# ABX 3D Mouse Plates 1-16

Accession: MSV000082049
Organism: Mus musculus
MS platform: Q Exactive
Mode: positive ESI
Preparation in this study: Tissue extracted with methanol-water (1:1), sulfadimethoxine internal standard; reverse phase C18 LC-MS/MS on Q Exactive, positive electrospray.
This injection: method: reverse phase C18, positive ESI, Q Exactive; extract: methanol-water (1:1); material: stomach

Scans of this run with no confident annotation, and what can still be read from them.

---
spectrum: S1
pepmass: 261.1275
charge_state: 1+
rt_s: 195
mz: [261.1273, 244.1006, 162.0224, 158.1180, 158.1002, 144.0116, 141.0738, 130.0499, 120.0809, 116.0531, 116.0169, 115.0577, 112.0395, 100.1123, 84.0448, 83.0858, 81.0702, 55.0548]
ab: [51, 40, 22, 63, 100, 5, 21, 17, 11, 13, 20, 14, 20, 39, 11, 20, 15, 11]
[M+H]+ of C11H20N2O3S; a weak lead is 2-[(2-pentyl-1,3-thiazolidine-4-carbonyl)amino]acetic acid, CCCCCC1NC(C(=O)NCC(=O)O)CS1 or something close to it. Class: Carboxylic acids and derivatives.
Ranked candidates for C11H20N2O3S [M+H]+: 2-[(2-pentyl-1,3-thiazolidine-4-carbonyl)amino]acetic acid, CCCCCC1NC(C(=O)NCC(=O)O)CS1 (0.66); something else (0.34)
Annotated peaks: m/z 261.1273 C11H21N2O3S+ (precursor); m/z 244.1006 C11H18NO3S+ (NH3 lost); m/z 162.0224 C5H8NO3S+ (C6H13N lost); m/z 158.1180 C8H16NO2+; m/z 158.1002 C8H16NS+; m/z 144.0116 C5H6NO2S+; m/z 141.0738 C8H13S+; m/z 130.0499 C5H8NO3+; m/z 120.0809 C8H10N+; m/z 116.0531 C5H10NS+; m/z 116.0169 C4H6NOS+; m/z 115.0577 C6H11S+; m/z 112.0395 C5H6NO2+; m/z 100.1123 C6H14N+; m/z 84.0448 C4H6NO+; m/z 83.0858 C6H11+; m/z 81.0702 C6H9+; m/z 55.0548 C4H7+

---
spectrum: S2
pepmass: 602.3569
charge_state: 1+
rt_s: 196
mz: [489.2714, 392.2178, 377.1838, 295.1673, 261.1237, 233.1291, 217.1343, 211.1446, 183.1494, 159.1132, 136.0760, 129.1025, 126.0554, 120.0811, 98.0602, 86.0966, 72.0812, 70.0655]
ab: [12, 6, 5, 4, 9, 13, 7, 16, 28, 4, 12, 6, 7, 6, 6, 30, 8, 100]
Ion C31H48N5O7+, likely [M+H]+ of C31H47N5O7; structure open. Class: Polypeptides. A better scan would help confirm this.
Annotated peaks: m/z 489.2714 C25H37N4O6+; m/z 392.2178 C20H30N3O5+; m/z 261.1237 C14H17N2O3+; m/z 233.1291 C13H17N2O2+; m/z 217.1343 C13H17N2O+; m/z 211.1446 C11H19N2O2+; m/z 183.1494 C10H19N2O+; m/z 136.0760 C8H10NO+; m/z 129.1025 C6H13N2O+; m/z 126.0554 C6H8NO2+; m/z 120.0811 C8H10N+; m/z 98.0602 C5H8NO+; m/z 86.0966 C5H12N+; m/z 72.0812 C4H10N+; m/z 70.0655 C4H8N+

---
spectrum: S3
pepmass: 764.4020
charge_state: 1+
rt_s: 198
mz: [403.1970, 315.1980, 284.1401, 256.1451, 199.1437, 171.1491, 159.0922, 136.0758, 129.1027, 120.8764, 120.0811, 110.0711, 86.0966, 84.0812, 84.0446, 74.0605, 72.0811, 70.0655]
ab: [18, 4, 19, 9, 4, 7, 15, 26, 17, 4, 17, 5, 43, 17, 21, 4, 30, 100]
Likely CC(C)C(N)C(=O)NC(C(=O)NC(Cc1ccc(O)cc1)C(=O)N1CCCC1C(=O)NC(Cc1c[nH]c2ccccc12)C(=O)NC(C(=O)O)C(C)O)C(C)C or a close isomer (C39H53N7O9, [M+H]+).
Ranked candidates for C39H53N7O9 [M+H]+: CC(C)C(N)C(=O)NC(C(=O)NC(Cc1ccc(O)cc1)C(=O)N1CCCC1C(=O)NC(Cc1c[nH]c2ccccc12)C(=O)NC(C(=O)O)C(C)O)C(C)C (0.72); something else (0.28)
Annotated peaks: m/z 315.1980 C9H27N6O6+; m/z 284.1401 C16H18N3O2+; m/z 256.1451 C15H18N3O+; m/z 199.1437 C10H19N2O2+; m/z 171.1491 C9H19N2O+; m/z 159.0922 C10H11N2+; m/z 136.0758 C8H10NO+; m/z 129.1027 C6H13N2O+; m/z 120.0811 C8H10N+; m/z 110.0711 C5H8N3+; m/z 86.0966 C5H12N+; m/z 84.0812 C5H10N+; m/z 84.0446 C4H6NO+; m/z 74.0605 C3H8NO+; m/z 72.0811 C4H10N+; m/z 70.0655 C4H8N+

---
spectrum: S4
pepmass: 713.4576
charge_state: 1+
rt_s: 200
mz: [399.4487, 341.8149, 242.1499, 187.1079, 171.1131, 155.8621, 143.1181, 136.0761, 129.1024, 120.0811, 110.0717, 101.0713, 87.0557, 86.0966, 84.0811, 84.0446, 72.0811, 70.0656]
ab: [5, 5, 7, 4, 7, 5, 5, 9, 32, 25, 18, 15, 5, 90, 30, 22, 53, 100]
Tentative composition C33H61N8O9+.
Annotated peaks: m/z 242.1499 C11H20N3O3+; m/z 187.1079 C8H15N2O3+; m/z 171.1131 C8H15N2O2+; m/z 143.1181 C7H15N2O+; m/z 136.0761 C8H10NO+; m/z 129.1024 C6H13N2O+; m/z 120.0811 C8H10N+; m/z 110.0717 C5H8N3+; m/z 101.0713 C4H9N2O+; m/z 87.0557 C3H7N2O+; m/z 86.0966 C5H12N+; m/z 84.0811 C5H10N+; m/z 84.0446 C4H6NO+; m/z 72.0811 C4H10N+; m/z 70.0656 C4H8N+

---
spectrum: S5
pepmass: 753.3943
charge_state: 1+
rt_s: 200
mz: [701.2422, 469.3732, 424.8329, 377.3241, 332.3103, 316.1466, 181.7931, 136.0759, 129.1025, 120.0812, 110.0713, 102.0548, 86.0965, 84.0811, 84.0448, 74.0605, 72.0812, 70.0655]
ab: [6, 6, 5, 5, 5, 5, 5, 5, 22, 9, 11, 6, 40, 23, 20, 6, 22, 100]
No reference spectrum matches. Formula: undetermined. By mass alone: 136.0759 C8H10NO+, 129.1025 C6H13N2O+, 120.0812 C8H10N+, 110.0713 C5H8N3+, 102.0548 C4H8NO2+, 86.0965 C5H12N+, 84.0811 C5H10N+, 84.0448 C4H6NO+, 74.0605 C3H8NO+, 72.0812 C4H10N+, 70.0655 C4H8N+. Possible markers: 86.0965 (leucine or isoleucine immonium), 84.0811 (lysine or pipecolate immonium), 84.0448 (glutamate or glutamine fragment).

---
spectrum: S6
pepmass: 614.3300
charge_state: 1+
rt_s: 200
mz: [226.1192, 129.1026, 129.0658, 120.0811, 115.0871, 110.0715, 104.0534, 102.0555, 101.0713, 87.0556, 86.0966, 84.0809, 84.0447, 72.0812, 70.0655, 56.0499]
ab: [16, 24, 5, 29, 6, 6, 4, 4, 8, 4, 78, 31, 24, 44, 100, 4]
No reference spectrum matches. Formula: undetermined. By mass alone: 129.1026 C6H13N2O+, 129.0658 C5H9N2O2+, 120.0811 C8H10N+, 115.0871 C5H11N2O+, 110.0715 C5H8N3+, 101.0713 C4H9N2O+, 86.0966 C5H12N+, 84.0809 C5H10N+, 84.0447 C4H6NO+, 72.0812 C4H10N+, 70.0655 C4H8N+. Possible markers: 120.0811 (phenylalanine immonium), 86.0966 (leucine or isoleucine immonium), 84.0809 (lysine or pipecolate immonium).

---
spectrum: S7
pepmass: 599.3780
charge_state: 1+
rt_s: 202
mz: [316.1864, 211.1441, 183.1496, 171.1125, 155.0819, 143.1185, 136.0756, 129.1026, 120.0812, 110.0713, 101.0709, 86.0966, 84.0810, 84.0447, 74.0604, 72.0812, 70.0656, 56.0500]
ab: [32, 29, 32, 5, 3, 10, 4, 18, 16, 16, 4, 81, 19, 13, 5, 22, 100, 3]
Tentative composition C28H51N6O8+. This ion alone may not settle the call.
Annotated peaks: m/z 316.1864 C14H26N3O5+; m/z 211.1441 C11H19N2O2+; m/z 183.1496 C10H19N2O+; m/z 171.1125 C8H15N2O2+; m/z 143.1185 C7H15N2O+; m/z 129.1026 C6H13N2O+; m/z 120.0812 C8H10N+; m/z 110.0713 C5H8N3+; m/z 86.0966 C5H12N+; m/z 84.0810 C5H10N+; m/z 84.0447 C4H6NO+; m/z 74.0604 C3H8NO+; m/z 72.0812 C4H10N+; m/z 70.0656 C4H8N+

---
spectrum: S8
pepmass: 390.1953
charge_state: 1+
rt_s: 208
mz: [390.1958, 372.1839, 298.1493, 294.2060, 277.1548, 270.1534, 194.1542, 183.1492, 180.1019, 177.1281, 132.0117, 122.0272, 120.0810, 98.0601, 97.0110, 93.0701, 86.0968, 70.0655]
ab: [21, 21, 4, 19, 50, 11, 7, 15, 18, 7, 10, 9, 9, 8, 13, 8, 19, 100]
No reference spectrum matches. Formula: undetermined. By mass alone: 120.0810 C8H10N+, 98.0601 C5H8NO+, 93.0701 C7H9+, 86.0968 C5H12N+, 70.0655 C4H8N+. Possible markers: 86.0968 (leucine or isoleucine immonium), 70.0655 (proline immonium).
